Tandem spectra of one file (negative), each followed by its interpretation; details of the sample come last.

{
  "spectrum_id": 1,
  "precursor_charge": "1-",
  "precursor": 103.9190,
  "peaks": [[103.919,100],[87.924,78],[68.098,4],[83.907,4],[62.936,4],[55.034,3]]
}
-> Reads as inorganic or metal-containing ion. It comes off at 0.1 min. Energy setting: 60.

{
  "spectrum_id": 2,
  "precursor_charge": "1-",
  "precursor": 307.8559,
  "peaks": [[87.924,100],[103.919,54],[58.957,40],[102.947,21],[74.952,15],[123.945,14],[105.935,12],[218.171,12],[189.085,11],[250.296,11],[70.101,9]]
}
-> Reads as inorganic or metal-containing ion. It comes off at 0.7 min. Energy setting: 60.

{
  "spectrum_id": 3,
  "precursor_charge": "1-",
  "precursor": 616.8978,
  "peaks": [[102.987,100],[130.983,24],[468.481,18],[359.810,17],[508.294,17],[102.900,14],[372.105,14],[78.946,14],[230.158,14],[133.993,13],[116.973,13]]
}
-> Reads as inorganic or metal-containing ion. It comes off at 1.1 min. Energy setting: 60.

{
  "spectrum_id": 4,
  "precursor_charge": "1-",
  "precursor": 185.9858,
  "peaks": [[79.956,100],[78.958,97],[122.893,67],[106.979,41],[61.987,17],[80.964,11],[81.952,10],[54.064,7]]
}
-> Reads as inorganic or metal-containing ion. It comes off at 1.4 min. Energy setting: 60.

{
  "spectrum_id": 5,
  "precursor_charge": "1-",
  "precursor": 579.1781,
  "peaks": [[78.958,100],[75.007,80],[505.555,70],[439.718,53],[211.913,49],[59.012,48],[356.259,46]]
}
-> Tentative composition C20H35O19-. This ion alone may not settle the call. Much of the strong signal is not assigned to this ion. It comes off at 1.6 min. Energy setting: 60.

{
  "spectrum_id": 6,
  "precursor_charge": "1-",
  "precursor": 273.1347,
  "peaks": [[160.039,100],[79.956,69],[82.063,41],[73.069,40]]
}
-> Tentative composition C13H21O6-. The spectrum may be mixed. It comes off at 2.8 min. Energy setting: 60.

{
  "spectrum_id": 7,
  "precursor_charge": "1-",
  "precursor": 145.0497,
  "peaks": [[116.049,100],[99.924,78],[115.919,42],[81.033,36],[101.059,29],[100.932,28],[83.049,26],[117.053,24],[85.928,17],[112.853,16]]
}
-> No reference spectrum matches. No formula scored well. Losses from the precursor: CO2 to 101.059, CH2O2 + H2O to 81.033. It comes off at 3.0 min. Energy setting: 60.

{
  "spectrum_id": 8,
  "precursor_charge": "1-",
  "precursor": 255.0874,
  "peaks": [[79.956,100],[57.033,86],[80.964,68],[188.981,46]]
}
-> Tentative composition C12H15O6-. Much of the strong signal is not assigned to this ion. It comes off at 3.2 min. Energy setting: 60.

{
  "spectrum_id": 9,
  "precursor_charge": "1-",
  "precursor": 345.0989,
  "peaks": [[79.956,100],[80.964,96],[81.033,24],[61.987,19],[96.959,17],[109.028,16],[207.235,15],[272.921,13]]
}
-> Tentative composition C18H17O7-. This ion alone may not settle the call. Much of the strong signal is not assigned to this ion. It comes off at 3.3 min. Energy setting: 60.

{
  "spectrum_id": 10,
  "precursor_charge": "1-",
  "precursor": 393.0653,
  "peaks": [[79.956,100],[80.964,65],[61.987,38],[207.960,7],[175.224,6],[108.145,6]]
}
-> Reads as inorganic or metal-containing ion. The spectrum may be mixed. It comes off at 3.7 min. Energy setting: 60.

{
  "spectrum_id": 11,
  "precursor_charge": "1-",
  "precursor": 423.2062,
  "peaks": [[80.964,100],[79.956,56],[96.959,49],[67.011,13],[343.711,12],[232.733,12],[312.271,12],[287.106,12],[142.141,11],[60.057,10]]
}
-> Tentative composition C19H35O8S-. This ion alone may not settle the call. It comes off at 5.1 min. Energy setting: 60.

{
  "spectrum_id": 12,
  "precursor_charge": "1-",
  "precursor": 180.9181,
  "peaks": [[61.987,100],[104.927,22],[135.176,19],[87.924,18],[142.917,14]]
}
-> Reads as inorganic or metal-containing ion. It comes off at 5.7 min. Energy setting: 60.

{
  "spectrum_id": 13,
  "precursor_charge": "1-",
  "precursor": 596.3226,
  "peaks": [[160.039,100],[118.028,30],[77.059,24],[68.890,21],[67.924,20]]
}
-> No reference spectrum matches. Tentative formulas, best first: C27H51NO11P- (score 0.11, explains 53%). It comes off at 6.1 min. Energy setting: 60.

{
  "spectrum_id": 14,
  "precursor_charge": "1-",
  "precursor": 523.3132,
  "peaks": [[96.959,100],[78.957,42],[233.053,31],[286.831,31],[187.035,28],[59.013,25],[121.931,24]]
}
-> Tentative composition C25H47O11-. Much of the strong signal is not assigned to this ion. It comes off at 7.8 min. Energy setting: 60.

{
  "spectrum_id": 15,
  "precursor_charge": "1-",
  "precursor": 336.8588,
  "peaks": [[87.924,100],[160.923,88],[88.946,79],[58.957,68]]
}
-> Reads as inorganic or metal-containing ion. It comes off at 8.3 min. Energy setting: 60.

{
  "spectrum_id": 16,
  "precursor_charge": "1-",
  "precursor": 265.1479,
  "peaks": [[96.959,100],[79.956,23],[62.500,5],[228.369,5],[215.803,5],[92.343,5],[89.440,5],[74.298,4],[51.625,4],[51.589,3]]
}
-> Tentative composition C12H25O4S-. It comes off at 9.0 min. Energy setting: 60.

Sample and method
Source: Rattus norvegicus
MS platform: Thermo Q Exactive Orbitrap
Preparation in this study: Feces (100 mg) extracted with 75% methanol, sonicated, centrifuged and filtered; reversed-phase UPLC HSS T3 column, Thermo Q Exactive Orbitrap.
Health: healthy control
Treatment: normal saline (control)
Material: feces
Sample: duration: 2 weeks; sample source: normal saline
Study: Bashaga Mongolian medicine anti-liver based on ' intestinal flora-tryptophan metabolism-liver axis ' Study on the mechanism of fiber action
